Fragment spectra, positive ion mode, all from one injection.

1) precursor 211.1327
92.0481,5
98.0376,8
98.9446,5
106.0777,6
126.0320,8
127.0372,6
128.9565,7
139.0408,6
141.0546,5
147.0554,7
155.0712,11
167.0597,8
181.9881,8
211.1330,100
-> Ion formula probably C12H19O3+. A better scan would help confirm this. Retention 26.5 min.

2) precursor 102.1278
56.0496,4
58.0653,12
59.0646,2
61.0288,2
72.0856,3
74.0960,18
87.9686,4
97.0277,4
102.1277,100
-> Ion C6H16N+, likely [M+H]+ of C6H15N; structure open. Likely class: Organonitrogen compounds. Retention 26.4 min.
Possible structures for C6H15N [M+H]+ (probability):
- Triethylamine, CCN(CC)CC 0.43
- something else 0.57
Peaks:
- 102.1277 C6H16N+ precursor
- 74.0960 C4H12N+ (C2H4 lost)
- 58.0653 C3H8N+ (C3H8 lost)

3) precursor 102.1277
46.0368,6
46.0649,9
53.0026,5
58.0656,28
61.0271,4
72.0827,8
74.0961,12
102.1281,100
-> Ion C6H16N+, likely [M+H]+ of C6H15N; structure open. Retention 26.4 min.
Possible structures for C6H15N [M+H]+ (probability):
- Triethylamine, CCN(CC)CC 0.47
- something else 0.53
Peaks:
- 102.1281 C6H16N+ precursor
- 74.0961 C4H12N+ (C2H4 lost)
- 58.0656 C3H8N+ (C3H8 lost)
- 46.0649 C2H8N+ (C4H8 lost)

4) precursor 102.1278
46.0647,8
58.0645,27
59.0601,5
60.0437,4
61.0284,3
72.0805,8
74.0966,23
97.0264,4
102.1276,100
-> [M+H]+ of C6H15N; a weak lead is Triethylamine, CCN(CC)CC or something close to it. Likely class: Organonitrogen compounds. Retention 26.5 min.
Possible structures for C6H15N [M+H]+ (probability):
- Triethylamine, CCN(CC)CC 0.49
- something else 0.51
Peaks:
- 102.1276 C6H16N+ precursor
- 74.0966 C4H12N+ (C2H4 lost)
- 72.0805 C4H10N+ (C2H6 lost)
- 58.0645 C3H8N+ (C3H8 lost)
- 46.0647 C2H8N+ (C4H8 lost)

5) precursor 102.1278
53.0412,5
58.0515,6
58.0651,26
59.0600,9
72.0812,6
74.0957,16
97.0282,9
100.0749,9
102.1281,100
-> Tentatively Triethylamine, CCN(CC)CC (C6H15N, [M+H]+). Likely class: Organonitrogen compounds. A better scan would help confirm this. Retention 26.4 min.
Possible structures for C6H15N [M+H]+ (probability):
- Triethylamine, CCN(CC)CC 0.66
- something else 0.34
Peaks:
- 102.1281 C6H16N+ precursor
- 74.0957 C4H12N+ (C2H4 lost)
- 72.0812 C4H10N+ (C2H6 lost)
- 58.0651 C3H8N+ (C3H8 lost)

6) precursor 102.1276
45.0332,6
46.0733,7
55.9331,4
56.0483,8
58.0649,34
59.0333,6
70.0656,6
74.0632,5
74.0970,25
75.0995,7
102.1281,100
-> Ion C6H16N+, likely [M+H]+ of C6H15N; structure open. Retention 26.3 min.
Possible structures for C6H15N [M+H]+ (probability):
- Triethylamine, CCN(CC)CC 0.41
- hexylamine, CCCCCCN 0.22
- something else 0.37
Peaks:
- 102.1281 C6H16N+ precursor
- 74.0970 C4H12N+ (C2H4 lost)
- 58.0649 C3H8N+ (C3H8 lost)

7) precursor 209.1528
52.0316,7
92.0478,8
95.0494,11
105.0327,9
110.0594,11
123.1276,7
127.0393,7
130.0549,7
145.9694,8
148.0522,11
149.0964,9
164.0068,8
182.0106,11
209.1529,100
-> Ion formula probably C13H21O2+. Retention 26.3 min.

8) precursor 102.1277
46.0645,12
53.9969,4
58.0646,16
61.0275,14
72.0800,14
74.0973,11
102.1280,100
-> Tentatively Triethylamine, CCN(CC)CC (C6H15N, [M+H]+). Retention 26.4 min.
Possible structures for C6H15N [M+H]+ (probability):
- Triethylamine, CCN(CC)CC 0.70
- something else 0.30
Peaks:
- 102.1280 C6H16N+ precursor
- 74.0973 C4H12N+ (C2H4 lost)
- 72.0800 C4H10N+ (C2H6 lost)
- 58.0646 C3H8N+ (C3H8 lost)
- 46.0645 C2H8N+ (C4H8 lost)

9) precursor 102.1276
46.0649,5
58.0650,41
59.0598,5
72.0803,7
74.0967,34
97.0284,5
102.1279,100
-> [M+H]+ of C6H15N; a weak lead is Triethylamine, CCN(CC)CC or something close to it. Retention 26.6 min.
Possible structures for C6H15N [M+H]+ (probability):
- Triethylamine, CCN(CC)CC 0.49
- something else 0.51
Peaks:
- 102.1279 C6H16N+ precursor
- 74.0967 C4H12N+ (C2H4 lost)
- 72.0803 C4H10N+ (C2H6 lost)
- 58.0650 C3H8N+ (C3H8 lost)
- 46.0649 C2H8N+ (C4H8 lost)

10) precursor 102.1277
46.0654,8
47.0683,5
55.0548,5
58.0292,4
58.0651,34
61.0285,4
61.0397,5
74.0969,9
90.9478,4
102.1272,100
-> Ion C6H16N+, likely [M+H]+ of C6H15N; structure open. Likely class: Organonitrogen compounds. Retention 26.7 min.
Possible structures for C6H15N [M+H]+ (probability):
- Triethylamine, CCN(CC)CC 0.45
- something else 0.55
Peaks:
- 102.1272 C6H16N+ precursor
- 74.0969 C4H12N+ (C2H4 lost)
- 58.0651 C3H8N+ (C3H8 lost)
- 55.0548 C4H7+ (C2H9N lost)
- 46.0654 C2H8N+ (C4H8 lost)

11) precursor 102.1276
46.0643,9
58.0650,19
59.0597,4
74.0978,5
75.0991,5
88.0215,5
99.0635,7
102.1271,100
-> [M+H]+ of C6H15N, probably Triethylamine, CCN(CC)CC. Likely class: Organonitrogen compounds. A better scan would help confirm this. Retention 26.2 min.
Possible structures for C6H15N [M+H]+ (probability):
- Triethylamine, CCN(CC)CC 0.76
- something else 0.24
Peaks:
- 102.1271 C6H16N+ precursor
- 58.0650 C3H8N+ (C3H8 lost)
- 46.0643 C2H8N+ (C4H8 lost)

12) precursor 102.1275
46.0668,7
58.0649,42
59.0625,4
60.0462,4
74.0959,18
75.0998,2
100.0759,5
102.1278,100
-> [M+H]+ of C6H15N; a weak lead is Triethylamine, CCN(CC)CC or something close to it. Likely class: Organonitrogen compounds. Retention 26.5 min.
Possible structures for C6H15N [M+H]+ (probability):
- Triethylamine, CCN(CC)CC 0.49
- something else 0.51
Peaks:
- 102.1278 C6H16N+ precursor
- 74.0959 C4H12N+ (C2H4 lost)
- 58.0649 C3H8N+ (C3H8 lost)

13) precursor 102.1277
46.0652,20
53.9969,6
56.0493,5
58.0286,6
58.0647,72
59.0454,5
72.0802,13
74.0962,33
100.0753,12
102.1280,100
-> Ion C6H16N+, likely [M+H]+ of C6H15N; structure open. Likely class: Organonitrogen compounds. Retention 26.3 min.
Possible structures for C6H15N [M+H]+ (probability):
- Triethylamine, CCN(CC)CC 0.47
- something else 0.53
Peaks:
- 102.1280 C6H16N+ precursor
- 74.0962 C4H12N+ (C2H4 lost)
- 72.0802 C4H10N+ (C2H6 lost)
- 58.0647 C3H8N+ (C3H8 lost)
- 46.0652 C2H8N+ (C4H8 lost)

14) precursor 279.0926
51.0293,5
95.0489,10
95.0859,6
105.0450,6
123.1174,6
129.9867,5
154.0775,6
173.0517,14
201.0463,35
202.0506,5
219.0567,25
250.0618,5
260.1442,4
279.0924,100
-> Tentatively Triphenylphosphine oxide, O=P(c1ccccc1)(c1ccccc1)c1ccccc1 (C18H15OP, [M+H]+). Retention 26.4 min.

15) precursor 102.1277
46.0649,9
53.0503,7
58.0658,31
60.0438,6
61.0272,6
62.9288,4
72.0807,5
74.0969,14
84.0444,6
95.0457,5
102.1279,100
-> Tentatively Triethylamine, CCN(CC)CC (C6H15N, [M+H]+). Retention 26.2 min.
Possible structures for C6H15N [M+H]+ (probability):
- Triethylamine, CCN(CC)CC 0.50
- something else 0.50
Peaks:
- 102.1279 C6H16N+ precursor
- 74.0969 C4H12N+ (C2H4 lost)
- 72.0807 C4H10N+ (C2H6 lost)
- 58.0658 C3H8N+ (C3H8 lost)
- 46.0649 C2H8N+ (C4H8 lost)

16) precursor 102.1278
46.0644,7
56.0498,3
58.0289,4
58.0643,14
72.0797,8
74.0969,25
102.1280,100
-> Tentatively Triethylamine, CCN(CC)CC (C6H15N, [M+H]+). Likely class: Organonitrogen compounds. Retention 26.2 min.
Possible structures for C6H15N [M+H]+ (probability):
- Triethylamine, CCN(CC)CC 0.53
- something else 0.47
Peaks:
- 102.1280 C6H16N+ precursor
- 74.0969 C4H12N+ (C2H4 lost)
- 58.0643 C3H8N+ (C3H8 lost)
- 46.0644 C2H8N+ (C4H8 lost)

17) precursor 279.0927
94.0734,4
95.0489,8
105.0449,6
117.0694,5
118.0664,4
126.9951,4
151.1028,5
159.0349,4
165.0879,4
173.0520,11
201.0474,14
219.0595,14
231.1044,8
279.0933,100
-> Ion formula probably C18H16OP+. Retention 26.4 min.

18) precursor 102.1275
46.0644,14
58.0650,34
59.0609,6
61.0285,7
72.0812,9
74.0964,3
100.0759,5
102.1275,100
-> [M+H]+ of C6H15N; a weak lead is Triethylamine, CCN(CC)CC or something close to it. Retention 26.3 min.
Possible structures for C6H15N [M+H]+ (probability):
- Triethylamine, CCN(CC)CC 0.48
- something else 0.52
Peaks:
- 102.1275 C6H16N+ precursor
- 74.0964 C4H12N+ (C2H4 lost)
- 72.0812 C4H10N+ (C2H6 lost)
- 58.0650 C3H8N+ (C3H8 lost)
- 46.0644 C2H8N+ (C4H8 lost)

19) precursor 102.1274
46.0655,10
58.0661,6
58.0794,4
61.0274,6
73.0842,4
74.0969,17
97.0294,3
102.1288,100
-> Tentatively Triethylamine, CCN(CC)CC (C6H15N, [M+H]+). A better scan would help confirm this. Retention 26.3 min.
Possible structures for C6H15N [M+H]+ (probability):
- Triethylamine, CCN(CC)CC 0.66
- something else 0.34
Peaks:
- 102.1288 C6H16N+ precursor
- 74.0969 C4H12N+ (C2H4 lost)
- 58.0661 C3H8N+ (C3H8 lost)
- 46.0655 C2H8N+ (C4H8 lost)

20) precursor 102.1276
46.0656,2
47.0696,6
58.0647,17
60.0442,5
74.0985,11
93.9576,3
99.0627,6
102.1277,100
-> The ion is C6H16N+. A better scan would help confirm this. Retention 26.6 min.

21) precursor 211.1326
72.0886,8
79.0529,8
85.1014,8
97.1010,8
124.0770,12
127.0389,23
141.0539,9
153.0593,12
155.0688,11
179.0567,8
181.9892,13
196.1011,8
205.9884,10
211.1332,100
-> Ion formula probably C12H19O3+. Retention 26.2 min.

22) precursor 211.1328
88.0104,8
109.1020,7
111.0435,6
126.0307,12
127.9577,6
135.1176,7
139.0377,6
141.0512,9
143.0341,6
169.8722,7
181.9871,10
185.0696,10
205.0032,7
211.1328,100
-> The ion is C12H19O3+. A better scan would help confirm this. Retention 26.3 min.

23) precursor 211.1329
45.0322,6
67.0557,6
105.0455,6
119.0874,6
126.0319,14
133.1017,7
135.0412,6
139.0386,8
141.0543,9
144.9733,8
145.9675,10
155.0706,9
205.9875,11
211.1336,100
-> The ion is C12H19O3+. A better scan would help confirm this. Retention 26.2 min.

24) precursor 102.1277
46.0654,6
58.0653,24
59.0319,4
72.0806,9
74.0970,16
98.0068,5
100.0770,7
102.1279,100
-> Tentatively Triethylamine, CCN(CC)CC (C6H15N, [M+H]+). Likely class: Organonitrogen compounds. Retention 26.3 min.
Possible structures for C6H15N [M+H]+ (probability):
- Triethylamine, CCN(CC)CC 0.52
- something else 0.48
Peaks:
- 102.1279 C6H16N+ precursor
- 74.0970 C4H12N+ (C2H4 lost)
- 72.0806 C4H10N+ (C2H6 lost)
- 58.0653 C3H8N+ (C3H8 lost)
- 46.0654 C2H8N+ (C4H8 lost)

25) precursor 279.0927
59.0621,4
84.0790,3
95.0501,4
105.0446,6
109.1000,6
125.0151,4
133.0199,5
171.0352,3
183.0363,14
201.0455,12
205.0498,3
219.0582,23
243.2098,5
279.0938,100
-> Fragments with one fitting formula: 105.0446 C6H5N2+. Retention 26.7 min.

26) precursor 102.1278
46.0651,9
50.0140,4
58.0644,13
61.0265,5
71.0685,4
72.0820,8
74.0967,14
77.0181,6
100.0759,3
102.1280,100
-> [M+H]+ of C6H15N, probably Triethylamine, CCN(CC)CC. Likely class: Organonitrogen compounds. A better scan would help confirm this. Retention 26.6 min.
Possible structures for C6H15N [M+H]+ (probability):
- Triethylamine, CCN(CC)CC 0.76
- something else 0.24
Peaks:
- 102.1280 C6H16N+ precursor
- 74.0967 C4H12N+ (C2H4 lost)
- 58.0644 C3H8N+ (C3H8 lost)
- 46.0651 C2H8N+ (C4H8 lost)

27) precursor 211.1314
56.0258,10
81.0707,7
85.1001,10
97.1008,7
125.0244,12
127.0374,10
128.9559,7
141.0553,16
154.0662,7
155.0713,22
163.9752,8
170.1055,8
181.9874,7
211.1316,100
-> The ion is C12H19O3+. A better scan would help confirm this. Retention 26.2 min.

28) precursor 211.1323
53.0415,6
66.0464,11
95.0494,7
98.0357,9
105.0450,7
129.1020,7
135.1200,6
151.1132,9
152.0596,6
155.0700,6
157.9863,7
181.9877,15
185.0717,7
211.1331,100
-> Mass differences fit C4H8 to 155.0700, C3H9N to 152.0596. Fragments with one fitting formula: 155.0700 C8H11O3+, 95.0494 C6H7O+. Retention 26.5 min.

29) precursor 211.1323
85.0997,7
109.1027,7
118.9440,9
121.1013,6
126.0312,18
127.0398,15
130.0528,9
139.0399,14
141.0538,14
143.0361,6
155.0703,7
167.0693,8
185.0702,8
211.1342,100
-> The ion is C12H19O3+. Retention 26.2 min.

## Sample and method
Organism: Stereospermum acuminatissimum
Study design: Dereplication of iridoid-type compounds in an extract of Stereospermum acuminatissimum using GNPS molecular networking.
Study: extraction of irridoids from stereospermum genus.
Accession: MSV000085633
